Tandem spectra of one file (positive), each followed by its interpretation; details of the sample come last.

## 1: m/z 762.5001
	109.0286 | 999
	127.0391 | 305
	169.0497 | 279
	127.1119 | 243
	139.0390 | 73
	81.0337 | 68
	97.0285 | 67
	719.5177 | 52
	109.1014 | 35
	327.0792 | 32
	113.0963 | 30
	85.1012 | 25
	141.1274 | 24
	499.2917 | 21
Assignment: Fragments with one fitting formula: 169.0497 C8H9O4+, 139.0390 C7H7O3+, 127.1119 C8H15O+, 127.0391 C6H7O3+, 109.0286 C6H5O2+, 97.0285 C5H5O2+, 81.0337 C5H5O+. Formula: undetermined. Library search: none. tR 11.9 min.

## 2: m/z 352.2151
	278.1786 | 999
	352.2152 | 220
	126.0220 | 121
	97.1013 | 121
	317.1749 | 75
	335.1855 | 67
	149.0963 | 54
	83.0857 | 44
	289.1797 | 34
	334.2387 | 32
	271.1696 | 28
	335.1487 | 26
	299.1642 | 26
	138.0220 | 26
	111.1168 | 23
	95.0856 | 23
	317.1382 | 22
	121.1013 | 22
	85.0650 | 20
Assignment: Fragments with one fitting formula: 149.0963 C10H13O+, 97.1013 C7H13+. Ranked ion formulas (unconfirmed): C16H34NO5S+, score 0.34. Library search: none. tR 8.0 min.

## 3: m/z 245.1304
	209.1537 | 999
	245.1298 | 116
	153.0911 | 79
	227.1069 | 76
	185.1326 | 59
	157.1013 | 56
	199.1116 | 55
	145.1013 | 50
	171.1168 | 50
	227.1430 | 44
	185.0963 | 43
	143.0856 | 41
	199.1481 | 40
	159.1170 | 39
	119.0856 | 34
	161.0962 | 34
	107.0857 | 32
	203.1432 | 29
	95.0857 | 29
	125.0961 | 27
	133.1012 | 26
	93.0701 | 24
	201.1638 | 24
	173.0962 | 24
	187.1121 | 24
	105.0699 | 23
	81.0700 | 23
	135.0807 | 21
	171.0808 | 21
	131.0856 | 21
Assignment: Best ion formula, uncertain: C14H22KO+. Another ion of the same compound would help confirm this. Much of the strong signal is not assigned to this ion. tR 9.4 min.

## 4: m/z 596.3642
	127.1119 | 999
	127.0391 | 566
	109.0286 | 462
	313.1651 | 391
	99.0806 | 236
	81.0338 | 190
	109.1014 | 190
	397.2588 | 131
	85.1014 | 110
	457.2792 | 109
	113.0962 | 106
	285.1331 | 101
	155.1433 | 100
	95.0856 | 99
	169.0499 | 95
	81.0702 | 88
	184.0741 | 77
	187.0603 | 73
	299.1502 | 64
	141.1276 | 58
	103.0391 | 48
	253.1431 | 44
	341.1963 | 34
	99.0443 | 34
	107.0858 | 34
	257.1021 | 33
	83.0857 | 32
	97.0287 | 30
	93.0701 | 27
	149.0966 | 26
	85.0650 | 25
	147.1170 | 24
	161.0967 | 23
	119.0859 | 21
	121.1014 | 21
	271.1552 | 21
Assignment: Fragments with one fitting formula: 169.0499 C8H9O4+, 155.1433 C10H19O+, 141.1276 C9H17O+, 127.1119 C8H15O+, 127.0391 C6H7O3+, 113.0962 C7H13O+, 109.1014 C8H13+, 109.0286 C6H5O2+, 99.0806 C6H11O+, 95.0856 C7H11+, 85.1014 C6H13+, 81.0702 C6H9+, 81.0338 C5H5O+. Formula: undetermined. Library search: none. tR 10.3 min.

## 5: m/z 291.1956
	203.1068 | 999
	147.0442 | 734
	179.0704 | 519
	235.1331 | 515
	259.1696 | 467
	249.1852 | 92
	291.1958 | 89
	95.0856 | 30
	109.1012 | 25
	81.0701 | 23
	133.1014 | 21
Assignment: [M+H]+ of C18H26O3; best candidate, uncertain: COC(=O)C=Cc1cc(C(C)(C)C)c(O)c(C(C)(C)C)c1. Estimated probability 0.58. tR 10.7 min.
Ranked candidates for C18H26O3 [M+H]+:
- COC(=O)C=Cc1cc(C(C)(C)C)c(O)c(C(C)(C)C)c1 0.58
- COC(=O)C=Cc1cc(C(C)(C)C)cc(C(C)(C)C)c1O 0.09
- other 0.33
Peaks:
- 147.0442 C9H7O2+
- 179.0704 C10H11O3+
- 203.1068 C13H15O2+
- 235.1331 C14H19O3+
- 249.1852 C16H25O2+
- 259.1696 C17H23O2+
- 291.1958 C18H27O3+ precursor

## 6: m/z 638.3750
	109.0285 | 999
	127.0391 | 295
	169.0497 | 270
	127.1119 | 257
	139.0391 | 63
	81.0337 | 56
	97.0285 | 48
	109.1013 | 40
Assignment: Likely CCCCCCCCCCCCCC(=O)OC1C(OC(C)=O)C(COC(C)=O)OC(OCC(O)C(O)CO)C1OC(C)=O or a close isomer (C30H52O13, [M+NH4]+). Class: Saccharolipids. Estimated probability 0.71. tR 10.5 min.
Ranked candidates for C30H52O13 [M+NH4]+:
- CCCCCCCCCCCCCC(=O)OC1C(OC(C)=O)C(COC(C)=O)OC(OCC(O)C(O)CO)C1OC(C)=O 0.71
- CCCCCCCCCCCC(=O)OC1C(OC(C)=O)C(COC(C)=O)OC(OCC(O)C(O)CO)C1OC(=O)CCC 0.03
- other 0.26
Peaks:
- 81.0337 C5H5O+
- 97.0285 C5H5O2+
- 109.0285 C6H5O2+
- 109.1013 C8H13+
- 127.0391 C6H7O3+
- 127.1119 C8H15O+
- 139.0391 C7H7O3+
- 169.0497 C8H9O4+

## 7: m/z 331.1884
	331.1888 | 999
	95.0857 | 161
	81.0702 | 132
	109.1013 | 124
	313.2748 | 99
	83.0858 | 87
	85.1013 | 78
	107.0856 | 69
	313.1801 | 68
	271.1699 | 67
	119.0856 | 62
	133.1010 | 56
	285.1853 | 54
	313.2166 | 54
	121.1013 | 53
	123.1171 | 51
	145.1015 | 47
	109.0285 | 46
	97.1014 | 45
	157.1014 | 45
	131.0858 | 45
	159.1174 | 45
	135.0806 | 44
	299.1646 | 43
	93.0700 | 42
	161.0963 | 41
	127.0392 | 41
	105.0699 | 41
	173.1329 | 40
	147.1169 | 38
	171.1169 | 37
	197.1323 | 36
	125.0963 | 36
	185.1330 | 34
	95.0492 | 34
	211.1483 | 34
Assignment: C18H28NaO4+; most likely C18H28O4 as [M+Na]+. No structure assigned. Estimated probability 0.80. tR 10.1 min.
Peaks:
- 81.0702 C6H9+
- 83.0858 C6H11+
- 85.1013 C6H13+
- 93.0700 C7H9+
- 95.0492 C6H7O+
- 95.0857 C7H11+
- 97.1014 C7H13+
- 105.0699 C8H9+
- 107.0856 C8H11+
- 109.0285 C6H5O2+
- 109.1013 C8H13+
- 119.0856 C9H11+
- 121.1013 C9H13+
- 123.1171 C9H15+
- 125.0963 C8H13O+
- 127.0392 C6H7O3+
- 131.0858 C10H11+
- 133.1010 C10H13+
- 135.0806 C9H11O+
- 147.1169 C11H15+
- 157.1014 C12H13+
- 159.1174 C12H15+
- 161.0963 C11H13O+
- 171.1169 C13H15+
- 173.1329 C13H17+
- 185.1330 C14H17+
- 197.1323 C15H17+
- 211.1483 C16H19+
- 271.1699 C18H23O2+
- 331.1888 C18H28NaO4+ precursor

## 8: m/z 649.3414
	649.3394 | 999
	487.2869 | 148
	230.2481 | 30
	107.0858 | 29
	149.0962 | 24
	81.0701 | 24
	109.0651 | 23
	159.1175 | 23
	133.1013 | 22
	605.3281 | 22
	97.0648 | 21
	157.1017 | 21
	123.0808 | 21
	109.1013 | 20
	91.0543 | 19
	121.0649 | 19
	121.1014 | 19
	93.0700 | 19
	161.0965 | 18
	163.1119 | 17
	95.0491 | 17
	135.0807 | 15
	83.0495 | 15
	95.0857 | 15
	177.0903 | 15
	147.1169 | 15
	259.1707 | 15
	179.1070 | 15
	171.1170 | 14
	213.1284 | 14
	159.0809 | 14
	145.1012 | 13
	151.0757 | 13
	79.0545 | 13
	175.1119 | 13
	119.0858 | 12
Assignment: Best ion formula, uncertain: C29H54NaO14+. tR 9.6 min.
Peaks:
- 79.0545 C6H7+
- 81.0701 C6H9+
- 83.0495 C5H7O+
- 91.0543 C7H7+
- 93.0700 C7H9+
- 95.0491 C6H7O+
- 95.0857 C7H11+
- 97.0648 C6H9O+
- 107.0858 C8H11+
- 109.0651 C7H9O+
- 109.1013 C8H13+
- 119.0858 C9H11+
- 121.0649 C8H9O+
- 121.1014 C9H13+
- 123.0808 C8H11O+
- 133.1013 C10H13+
- 135.0807 C9H11O+
- 147.1169 C11H15+
- 149.0962 C10H13O+
- 151.0757 C9H11O2+
- 157.1017 C12H13+
- 159.0809 C11H11O+
- 159.1175 C12H15+
- 161.0965 C11H13O+
- 163.1119 C11H15O+
- 171.1170 C13H15+
- 175.1119 C12H15O+
- 177.0903 C11H13O2+
- 179.1070 C11H15O2+
- 213.1284 C15H17O+
- 487.2869 C23H44NaO9+
- 649.3394 C29H54NaO14+ precursor

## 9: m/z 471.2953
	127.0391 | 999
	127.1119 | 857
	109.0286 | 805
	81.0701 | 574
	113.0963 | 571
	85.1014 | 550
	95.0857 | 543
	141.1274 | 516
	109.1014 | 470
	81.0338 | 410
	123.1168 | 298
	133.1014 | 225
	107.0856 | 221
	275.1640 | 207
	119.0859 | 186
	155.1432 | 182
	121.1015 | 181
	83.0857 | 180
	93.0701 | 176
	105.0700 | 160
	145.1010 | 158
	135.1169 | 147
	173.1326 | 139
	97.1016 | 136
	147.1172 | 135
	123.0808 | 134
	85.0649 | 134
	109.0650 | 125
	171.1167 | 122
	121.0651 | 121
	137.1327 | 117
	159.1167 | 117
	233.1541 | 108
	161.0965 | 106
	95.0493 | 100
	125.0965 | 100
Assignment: Best ion formula, uncertain: C25H43O8+. Estimated probability 0.80. tR 10.5 min.
Peaks:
- 81.0338 C5H5O+
- 81.0701 C6H9+
- 83.0857 C6H11+
- 85.0649 C5H9O+
- 85.1014 C6H13+
- 93.0701 C7H9+
- 95.0493 C6H7O+
- 95.0857 C7H11+
- 97.1016 C7H13+
- 105.0700 C8H9+
- 107.0856 C8H11+
- 109.0286 C6H5O2+
- 109.0650 C7H9O+
- 109.1014 C8H13+
- 113.0963 C7H13O+
- 119.0859 C9H11+
- 121.0651 C8H9O+
- 121.1015 C9H13+
- 123.0808 C8H11O+
- 123.1168 C9H15+
- 125.0965 C8H13O+
- 127.0391 C6H7O3+
- 127.1119 C8H15O+
- 133.1014 C10H13+
- 135.1169 C10H15+
- 137.1327 C10H17+
- 141.1274 C9H17O+
- 147.1172 C11H15+
- 155.1432 C10H19O+
- 159.1167 C12H15+
- 161.0965 C11H13O+
- 171.1167 C13H15+
- 173.1326 C13H17+
- 233.1541 C15H21O2+

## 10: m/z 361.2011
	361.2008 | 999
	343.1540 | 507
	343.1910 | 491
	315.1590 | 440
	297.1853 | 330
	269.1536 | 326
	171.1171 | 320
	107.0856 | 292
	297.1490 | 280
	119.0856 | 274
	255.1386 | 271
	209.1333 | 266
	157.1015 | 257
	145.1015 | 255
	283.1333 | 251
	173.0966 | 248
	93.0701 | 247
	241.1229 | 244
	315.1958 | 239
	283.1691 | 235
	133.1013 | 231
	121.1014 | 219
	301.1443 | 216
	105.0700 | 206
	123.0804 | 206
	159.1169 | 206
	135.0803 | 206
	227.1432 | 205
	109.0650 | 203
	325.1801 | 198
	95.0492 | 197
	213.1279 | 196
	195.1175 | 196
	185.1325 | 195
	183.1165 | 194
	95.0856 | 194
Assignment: Composition C21H29O5+; not identified further. Estimated probability 1.00. tR 7.7 min.
Peaks:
- 93.0701 C7H9+
- 95.0492 C6H7O+
- 95.0856 C7H11+
- 105.0700 C8H9+
- 107.0856 C8H11+
- 109.0650 C7H9O+
- 119.0856 C9H11+
- 121.1014 C9H13+
- 123.0804 C8H11O+
- 133.1013 C10H13+
- 135.0803 C9H11O+
- 157.1015 C12H13+
- 159.1169 C12H15+
- 171.1171 C13H15+
- 173.0966 C12H13O+
- 183.1165 C14H15+
- 185.1325 C14H17+
- 195.1175 C15H15+
- 209.1333 C16H17+
- 213.1279 C15H17O+
- 227.1432 C16H19O+
- 241.1229 C16H17O2+
- 255.1386 C17H19O2+
- 269.1536 C18H21O2+
- 283.1333 C18H19O3+
- 283.1691 C19H23O2+
- 297.1490 C19H21O3+
- 297.1853 C20H25O2+
- 301.1443 C18H21O4+
- 315.1590 C19H23O4+
- 315.1958 C20H27O3+
- 325.1801 C21H25O3+
- 343.1910 C21H27O4+
- 361.2008 C21H29O5+ precursor

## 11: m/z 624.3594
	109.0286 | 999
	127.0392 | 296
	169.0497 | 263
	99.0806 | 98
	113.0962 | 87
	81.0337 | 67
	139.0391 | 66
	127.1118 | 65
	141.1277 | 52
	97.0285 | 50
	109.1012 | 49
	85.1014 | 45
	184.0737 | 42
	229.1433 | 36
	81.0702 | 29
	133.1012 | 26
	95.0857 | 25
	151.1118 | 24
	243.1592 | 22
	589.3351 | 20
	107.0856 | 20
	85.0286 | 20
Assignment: C29H54NO13+; most likely C29H50O13 as [M+NH4]+. No structure assigned. Estimated probability 0.90. tR 10.3 min.
Peaks:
- 81.0337 C5H5O+
- 85.1014 C6H13+
- 97.0285 C5H5O2+
- 99.0806 C6H11O+
- 109.0286 C6H5O2+
- 109.1012 C8H13+
- 113.0962 C7H13O+
- 127.0392 C6H7O3+
- 127.1118 C8H15O+
- 139.0391 C7H7O3+
- 141.1277 C9H17O+
- 169.0497 C8H9O4+

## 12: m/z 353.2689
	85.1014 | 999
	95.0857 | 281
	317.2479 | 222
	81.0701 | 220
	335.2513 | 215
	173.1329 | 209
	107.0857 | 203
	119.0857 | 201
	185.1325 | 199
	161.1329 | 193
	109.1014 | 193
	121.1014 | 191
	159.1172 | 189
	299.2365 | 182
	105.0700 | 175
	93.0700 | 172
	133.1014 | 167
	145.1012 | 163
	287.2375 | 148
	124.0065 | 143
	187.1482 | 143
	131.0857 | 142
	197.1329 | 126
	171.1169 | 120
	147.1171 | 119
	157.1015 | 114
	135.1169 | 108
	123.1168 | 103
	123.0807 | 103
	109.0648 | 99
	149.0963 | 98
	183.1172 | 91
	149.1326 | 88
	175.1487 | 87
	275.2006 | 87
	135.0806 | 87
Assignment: C21H37O4+; most likely C21H36O4 as [M+H]+. No structure assigned. Estimated probability 0.85. tR 9.8 min.
Peaks:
- 81.0701 C6H9+
- 85.1014 C6H13+
- 93.0700 C7H9+
- 95.0857 C7H11+
- 105.0700 C8H9+
- 107.0857 C8H11+
- 109.0648 C7H9O+
- 109.1014 C8H13+
- 119.0857 C9H11+
- 121.1014 C9H13+
- 123.0807 C8H11O+
- 123.1168 C9H15+
- 131.0857 C10H11+
- 133.1014 C10H13+
- 135.0806 C9H11O+
- 135.1169 C10H15+
- 147.1171 C11H15+
- 149.0963 C10H13O+
- 149.1326 C11H17+
- 157.1015 C12H13+
- 159.1172 C12H15+
- 161.1329 C12H17+
- 171.1169 C13H15+
- 173.1329 C13H17+
- 175.1487 C13H19+
- 183.1172 C14H15+
- 185.1325 C14H17+
- 187.1482 C14H19+
- 275.2006 C18H27O2+
- 287.2375 C20H31O+
- 299.2365 C21H31O+
- 317.2479 C21H33O2+

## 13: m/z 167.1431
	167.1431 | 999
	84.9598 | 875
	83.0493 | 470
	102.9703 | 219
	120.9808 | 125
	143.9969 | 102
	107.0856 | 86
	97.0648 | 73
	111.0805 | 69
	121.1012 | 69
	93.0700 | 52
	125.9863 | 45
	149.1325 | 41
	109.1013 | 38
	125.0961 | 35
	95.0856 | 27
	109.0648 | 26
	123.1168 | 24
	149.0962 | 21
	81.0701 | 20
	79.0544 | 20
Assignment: Composition C11H19O+; not identified further. tR 9.2 min.

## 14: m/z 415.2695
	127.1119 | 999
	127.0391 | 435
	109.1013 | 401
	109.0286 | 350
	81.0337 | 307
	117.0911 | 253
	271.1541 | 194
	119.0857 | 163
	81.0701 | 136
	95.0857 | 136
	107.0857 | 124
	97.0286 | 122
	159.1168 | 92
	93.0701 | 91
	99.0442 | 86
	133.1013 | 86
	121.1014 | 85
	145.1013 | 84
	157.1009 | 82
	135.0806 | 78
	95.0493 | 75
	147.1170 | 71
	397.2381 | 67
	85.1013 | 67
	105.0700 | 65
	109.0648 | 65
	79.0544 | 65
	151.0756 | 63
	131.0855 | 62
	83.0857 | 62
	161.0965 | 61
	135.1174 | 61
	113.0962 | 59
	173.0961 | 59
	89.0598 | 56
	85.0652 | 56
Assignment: Best ion formula, uncertain: C22H39O7+. Estimated probability 0.67. tR 9.8 min.
Peaks:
- 79.0544 C6H7+
- 81.0337 C5H5O+
- 81.0701 C6H9+
- 83.0857 C6H11+
- 85.0652 C5H9O+
- 85.1013 C6H13+
- 89.0598 C4H9O2+
- 93.0701 C7H9+
- 95.0493 C6H7O+
- 95.0857 C7H11+
- 97.0286 C5H5O2+
- 99.0442 C5H7O2+
- 105.0700 C8H9+
- 107.0857 C8H11+
- 109.0286 C6H5O2+
- 109.0648 C7H9O+
- 109.1013 C8H13+
- 113.0962 C7H13O+
- 117.0911 C6H13O2+
- 119.0857 C9H11+
- 121.1014 C9H13+
- 127.0391 C6H7O3+
- 127.1119 C8H15O+
- 131.0855 C10H11+
- 133.1013 C10H13+
- 135.0806 C9H11O+
- 135.1174 C10H15+
- 147.1170 C11H15+
- 151.0756 C9H11O2+
- 157.1009 C12H13+
- 159.1168 C12H15+
- 161.0965 C11H13O+
- 173.0961 C12H13O+
- 271.1541 C14H23O5+

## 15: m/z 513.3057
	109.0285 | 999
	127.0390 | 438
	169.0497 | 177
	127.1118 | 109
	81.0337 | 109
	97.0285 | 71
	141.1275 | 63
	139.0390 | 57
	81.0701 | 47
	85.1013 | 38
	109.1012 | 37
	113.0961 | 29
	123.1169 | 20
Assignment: Best ion formula, uncertain: C27H45O9+. Estimated probability 0.71. tR 10.7 min.
Peaks:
- 81.0337 C5H5O+
- 81.0701 C6H9+
- 97.0285 C5H5O2+
- 109.0285 C6H5O2+
- 127.0390 C6H7O3+
- 127.1118 C8H15O+
- 139.0390 C7H7O3+
- 141.1275 C9H17O+
- 169.0497 C8H9O4+

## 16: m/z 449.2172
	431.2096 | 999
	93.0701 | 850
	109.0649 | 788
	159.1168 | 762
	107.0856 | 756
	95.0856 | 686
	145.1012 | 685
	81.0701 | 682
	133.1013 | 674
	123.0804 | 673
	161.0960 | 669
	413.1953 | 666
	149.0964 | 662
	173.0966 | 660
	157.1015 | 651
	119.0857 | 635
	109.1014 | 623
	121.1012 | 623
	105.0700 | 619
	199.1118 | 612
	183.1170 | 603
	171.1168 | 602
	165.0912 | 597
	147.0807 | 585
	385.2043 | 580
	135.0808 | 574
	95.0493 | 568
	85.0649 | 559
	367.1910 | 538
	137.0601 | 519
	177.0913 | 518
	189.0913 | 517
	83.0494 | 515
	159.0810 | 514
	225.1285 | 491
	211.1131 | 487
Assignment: C24H33O8+; most likely C24H32O8 as [M+H]+. No structure assigned. Estimated probability 0.83. tR 7.1 min.
Peaks:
- 81.0701 C6H9+
- 83.0494 C5H7O+
- 85.0649 C5H9O+
- 93.0701 C7H9+
- 95.0493 C6H7O+
- 95.0856 C7H11+
- 105.0700 C8H9+
- 107.0856 C8H11+
- 109.0649 C7H9O+
- 109.1014 C8H13+
- 119.0857 C9H11+
- 121.1012 C9H13+
- 123.0804 C8H11O+
- 133.1013 C10H13+
- 135.0808 C9H11O+
- 137.0601 C8H9O2+
- 147.0807 C10H11O+
- 149.0964 C10H13O+
- 157.1015 C12H13+
- 159.0810 C11H11O+
- 159.1168 C12H15+
- 161.0960 C11H13O+
- 165.0912 C10H13O2+
- 171.1168 C13H15+
- 173.0966 C12H13O+
- 177.0913 C11H13O2+
- 183.1170 C14H15+
- 189.0913 C12H13O2+
- 199.1118 C14H15O+
- 225.1285 C16H17O+
- 367.1910 C23H27O4+
- 413.1953 C24H29O6+

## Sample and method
Source given for the study: environmental samples
Acquired on: Q Exactive
Preparation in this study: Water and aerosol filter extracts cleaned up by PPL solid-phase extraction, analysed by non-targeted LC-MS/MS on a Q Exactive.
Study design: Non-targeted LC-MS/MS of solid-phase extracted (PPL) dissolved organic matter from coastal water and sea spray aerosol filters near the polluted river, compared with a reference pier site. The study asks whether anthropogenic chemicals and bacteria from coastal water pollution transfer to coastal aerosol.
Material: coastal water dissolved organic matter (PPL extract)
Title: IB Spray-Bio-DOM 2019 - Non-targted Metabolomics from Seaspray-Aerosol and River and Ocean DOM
